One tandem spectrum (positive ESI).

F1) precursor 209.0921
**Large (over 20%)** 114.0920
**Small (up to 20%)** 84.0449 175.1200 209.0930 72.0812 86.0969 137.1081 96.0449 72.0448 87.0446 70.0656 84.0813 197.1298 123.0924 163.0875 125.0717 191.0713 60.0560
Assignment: C10H13N2O3+; most likely C10H12N2O3 as [M+H]+. No structure assigned. Energy setting: 30.

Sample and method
Instrument: Thermo Orbitrap Exploris 480
Sample metadata: extract: 50% methanol, C18 solid phase extraction; clinical group: healthy control; material: feces; chromatography: Reversed phase; CORTECS UPLC T3 (50 x 2.1mm, 1.6um); condition: Control
Study: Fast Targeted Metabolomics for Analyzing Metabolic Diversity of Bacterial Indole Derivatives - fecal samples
